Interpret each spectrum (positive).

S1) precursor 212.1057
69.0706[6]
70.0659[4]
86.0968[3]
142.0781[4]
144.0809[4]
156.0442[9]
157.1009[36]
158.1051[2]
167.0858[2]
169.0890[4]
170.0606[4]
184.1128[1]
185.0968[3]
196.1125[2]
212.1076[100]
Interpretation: Losses from the precursor: C4H8 to 156.0442. By mass alone: 157.1009 C12H13+, 144.0809 C10H10N+, 86.0968 C5H12N+, 70.0659 C4H8N+, 69.0706 C5H9+. No formula scored well. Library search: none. Retention time: 525 s.

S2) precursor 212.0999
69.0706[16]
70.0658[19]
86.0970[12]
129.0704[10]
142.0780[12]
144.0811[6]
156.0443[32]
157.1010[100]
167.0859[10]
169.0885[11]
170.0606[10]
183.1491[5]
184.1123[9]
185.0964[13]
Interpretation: By mass alone: 86.0970 C5H12N+, 70.0658 C4H8N+. Commonly read as 70.0658 (proline immonium), though other structures fit. No formula scored well. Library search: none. Retention time: 526 s.

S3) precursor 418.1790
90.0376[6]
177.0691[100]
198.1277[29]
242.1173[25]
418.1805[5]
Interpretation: Tentative formulas, best first: C21H28N3O4S+ (96% of fragment height). Top candidate: [M+H]+ of C21H27N3O4S. Assuming C21H28N3O4S+: main product ions: 198.1277 C14H16N+, 90.0376 C3H8NS+. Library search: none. Retention time: 527 s.

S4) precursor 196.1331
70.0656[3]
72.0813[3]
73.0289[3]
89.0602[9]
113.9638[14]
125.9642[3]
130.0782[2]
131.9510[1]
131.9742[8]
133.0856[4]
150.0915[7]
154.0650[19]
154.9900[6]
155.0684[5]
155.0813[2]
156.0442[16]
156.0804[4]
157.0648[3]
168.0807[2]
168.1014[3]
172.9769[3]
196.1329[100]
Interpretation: Ion formula probably C11H18NO2+. Retention time: 527 s.

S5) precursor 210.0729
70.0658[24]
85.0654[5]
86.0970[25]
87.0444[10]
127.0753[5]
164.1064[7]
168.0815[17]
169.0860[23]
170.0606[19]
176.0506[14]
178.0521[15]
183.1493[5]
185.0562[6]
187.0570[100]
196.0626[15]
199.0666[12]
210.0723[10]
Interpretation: By mass alone: 87.0444 C4H7O2+, 86.0970 C5H12N+, 70.0658 C4H8N+. Commonly read as 86.0970 (leucine or isoleucine immonium), 70.0658 (proline immonium), though other structures fit. No formula scored well. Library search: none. Retention time: 527 s.

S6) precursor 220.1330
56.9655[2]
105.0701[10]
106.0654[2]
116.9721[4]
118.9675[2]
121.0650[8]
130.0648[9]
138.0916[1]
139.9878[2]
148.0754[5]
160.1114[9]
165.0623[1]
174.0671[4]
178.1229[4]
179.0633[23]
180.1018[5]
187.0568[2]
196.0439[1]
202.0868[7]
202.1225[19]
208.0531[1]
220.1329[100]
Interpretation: Ion formula C13H18NO2+; adduct and structure open. Retention time: 528 s.
Assigned peaks: 220.1329 C13H18NO2+ precursor; 202.1225 C13H16NO+; 180.1018 C10H14NO2+; 178.1229 C11H16NO+; 174.0671 C11H10O2+•; 160.1114 C11H14N+; 148.0754 C9H10NO+; 138.0916 C8H12NO+; 130.0648 C9H8N+; 121.0650 C8H9O+; 106.0654 C7H8N+; 105.0701 C8H9+

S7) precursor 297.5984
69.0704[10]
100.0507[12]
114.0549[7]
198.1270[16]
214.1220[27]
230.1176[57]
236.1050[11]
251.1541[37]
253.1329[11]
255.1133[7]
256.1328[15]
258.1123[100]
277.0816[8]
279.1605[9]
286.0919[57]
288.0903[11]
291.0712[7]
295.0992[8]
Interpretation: By mass alone: 69.0704 C5H9+. No formula scored well. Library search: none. Retention time: 528 s.

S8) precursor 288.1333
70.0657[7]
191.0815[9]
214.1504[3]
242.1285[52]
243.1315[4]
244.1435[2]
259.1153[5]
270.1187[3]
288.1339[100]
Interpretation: Losses from the precursor: CH2O2 to 242.1285. Tentative formulas, best first: C15H18N3O3+ (64% of fragment height). Top candidate: [M+H]+ of C15H17N3O3. Assuming C15H18N3O3+: assigned ions: 244.1435 C14H18N3O+, 242.1285 C14H16N3O+, 191.0815 C10H11N2O2+, 70.0657 C4H8N+. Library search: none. Retention time: 529 s.

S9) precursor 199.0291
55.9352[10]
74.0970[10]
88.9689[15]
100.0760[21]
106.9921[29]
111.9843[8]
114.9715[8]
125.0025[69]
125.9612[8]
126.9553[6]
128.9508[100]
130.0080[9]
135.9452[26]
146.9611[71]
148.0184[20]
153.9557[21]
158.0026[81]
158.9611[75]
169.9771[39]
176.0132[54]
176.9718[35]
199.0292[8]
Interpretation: Reads as inorganic or metal-containing ion. Retention time: 529 s.

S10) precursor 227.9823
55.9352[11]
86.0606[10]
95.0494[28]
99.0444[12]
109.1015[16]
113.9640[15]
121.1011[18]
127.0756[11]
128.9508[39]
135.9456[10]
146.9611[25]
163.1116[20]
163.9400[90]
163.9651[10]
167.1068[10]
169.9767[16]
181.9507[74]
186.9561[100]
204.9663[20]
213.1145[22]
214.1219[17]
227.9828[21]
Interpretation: Reads as inorganic or metal-containing ion. Retention time: 530 s.

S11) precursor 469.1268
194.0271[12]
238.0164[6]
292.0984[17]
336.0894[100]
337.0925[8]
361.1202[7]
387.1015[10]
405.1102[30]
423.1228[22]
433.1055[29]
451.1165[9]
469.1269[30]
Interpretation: Losses from the precursor: 2 H2O to 433.1055, CH2O2 to 423.1228, CH2O2 + H2O to 405.1102. Tentative formulas, best first: C20H25N2O9S+ (91% of fragment height). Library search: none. Retention time: 530 s.

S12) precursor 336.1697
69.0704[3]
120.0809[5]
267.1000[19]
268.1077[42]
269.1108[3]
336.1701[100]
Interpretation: Ion C20H22N3O2+, likely [M+H]+ of C20H21N3O2; structure open. Retention time: 530 s.
Assigned peaks: 336.1701 C20H22N3O2+ precursor; 268.1077 C15H14N3O2+; 267.1000 C15H13N3O2+•; 120.0809 C8H10N+; 69.0704 C5H9+
Possible structures for C20H21N3O2 [M+H]+ (probability): C=CC(C)(C)c1[nH]c2ccccc2c1C=c1[nH]c(=O)c(=CC)[nH]c1=O (14%); N=C(N)c1ccc2[nH]c(-c3cccc(OC4CCCC4)c3O)cc2c1 (5%); not listed (81%)

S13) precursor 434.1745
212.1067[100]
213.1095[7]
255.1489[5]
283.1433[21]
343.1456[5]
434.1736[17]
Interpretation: Tentative formulas, best first: C21H28N3O5S+ (88% of fragment height). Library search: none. Retention time: 531 s.

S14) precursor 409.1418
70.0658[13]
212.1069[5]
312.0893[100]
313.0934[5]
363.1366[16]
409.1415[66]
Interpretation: Losses from the precursor: CH2O2 to 363.1366. Tentative formulas, best first: C19H25N2O6S+ (80% of fragment height). Top candidate: [M+H]+ of C19H24N2O6S. Assuming C19H25N2O6S+: fragments: 363.1366 C18H23N2O4S+, 312.0893 C14H18NO5S+, 212.1069 C14H14NO+, 70.0658 C4H8N+. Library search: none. Retention time: 531 s.

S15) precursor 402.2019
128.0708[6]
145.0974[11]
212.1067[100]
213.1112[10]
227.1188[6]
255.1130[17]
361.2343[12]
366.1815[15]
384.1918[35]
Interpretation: Ion formula probably C21H28N3O5+. Retention time: 532 s.
Assigned peaks: 384.1918 C21H26N3O4+; 366.1815 C21H24N3O3+; 255.1130 C15H15N2O2+; 227.1188 C14H15N2O+; 212.1067 C14H14NO+; 145.0974 C6H13N2O2+; 128.0708 C6H10NO2+

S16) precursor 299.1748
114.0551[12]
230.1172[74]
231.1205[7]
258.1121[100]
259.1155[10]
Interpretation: Ion formula probably C18H23N2O2+. A better scan would help confirm this. Much of the strong signal is not assigned to this ion. Retention time: 533 s.

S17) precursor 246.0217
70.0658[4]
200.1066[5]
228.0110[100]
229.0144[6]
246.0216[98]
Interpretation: Ion formula probably C8H15Cl3NO+. Retention time: 533 s.
Assigned peaks: 246.0216 C8H15Cl3NO+ precursor; 228.0110 C8H13Cl3N+; 70.0658 C4H8N+
Possible structures for C8H14Cl3NO [M+H]+ (probability): [1-(2,2,2-trichloroethyl)piperidin-4-yl]methanol, OCC1CCN(CC(Cl)(Cl)Cl)CC1 (12%); not listed (88%)

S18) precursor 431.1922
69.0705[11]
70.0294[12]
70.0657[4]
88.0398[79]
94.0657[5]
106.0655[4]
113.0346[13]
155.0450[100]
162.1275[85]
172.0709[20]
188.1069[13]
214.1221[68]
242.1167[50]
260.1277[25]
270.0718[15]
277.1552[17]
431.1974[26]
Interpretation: By mass alone: 172.0709 C6H10N3O3+, 162.1275 C11H16N+, 155.0450 C6H7N2O3+, 113.0346 C4H5N2O2+, 88.0398 C3H6NO2+, 70.0294 C3H4NO+, 69.0705 C5H9+. Tentative formulas, best first: C21H27N4O6+ (100% of fragment height). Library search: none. Retention time: 533 s.

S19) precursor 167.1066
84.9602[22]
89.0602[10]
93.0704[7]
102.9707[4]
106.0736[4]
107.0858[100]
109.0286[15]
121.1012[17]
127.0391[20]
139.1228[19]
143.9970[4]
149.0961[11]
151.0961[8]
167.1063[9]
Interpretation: Ion C10H15O2+, likely [M+H]+ of C10H14O2; structure open. Retention time: 533 s.
Assigned peaks: 167.1063 C10H15O2+ precursor; 149.0961 C10H13O+; 121.1012 C9H13+; 109.0286 C6H5O2+; 107.0858 C8H11+; 93.0704 C7H9+

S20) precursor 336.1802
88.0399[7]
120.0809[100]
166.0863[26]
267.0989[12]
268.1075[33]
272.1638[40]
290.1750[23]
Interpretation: Losses from the precursor: CH2O2 to 290.1750, CH2O2 + H2O to 272.1638. By mass alone: 120.0809 C8H10N+, 88.0399 C3H6NO2+. Commonly read as 120.0809 (phenylalanine immonium), though other structures fit. No formula scored well. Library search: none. Retention time: 533 s.

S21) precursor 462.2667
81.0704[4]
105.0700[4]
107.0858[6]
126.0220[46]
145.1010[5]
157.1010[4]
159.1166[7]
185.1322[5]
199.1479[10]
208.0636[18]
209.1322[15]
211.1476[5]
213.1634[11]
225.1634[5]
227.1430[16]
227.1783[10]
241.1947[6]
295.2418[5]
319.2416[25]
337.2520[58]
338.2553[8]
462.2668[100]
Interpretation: Ion formula probably C26H40NO4S+. Retention time: 534 s.
Assigned peaks: 462.2668 C26H40NO4S+ precursor; 337.2520 C24H33O+; 319.2416 C24H31+; 295.2418 C22H31+; 241.1947 C18H25+; 227.1783 C17H23+; 227.1430 C16H19O+; 225.1634 C17H21+; 213.1634 C16H21+; 211.1476 C16H19+; 209.1322 C16H17+; 208.0636 C7H14NO4S+; 199.1479 C15H19+; 185.1322 C14H17+; 159.1166 C12H15+; 157.1010 C12H13+; 145.1010 C11H13+; 126.0220 C2H8NO3S+; 107.0858 C8H11+; 105.0700 C8H9+; 81.0704 C6H9+

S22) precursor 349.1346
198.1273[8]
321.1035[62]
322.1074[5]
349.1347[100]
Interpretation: Ion formula probably C22H22O2P+. Class: Benzene and substituted derivatives. Retention time: 535 s.
Assigned peaks: 349.1347 C22H22O2P+ precursor; 321.1035 C20H18O2P+

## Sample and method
Organisms in the study include: Maribacter ulvicola strain DSM 15366, Algoriphagus sp. PR1, Zobellia uliginosa, Labrenzia sp. 011
Medium: marine broth
Extract: SPE with methanol steps (20, 50, 100%)
Project: SPE extracts of four marine bacteria cultured in marine broth
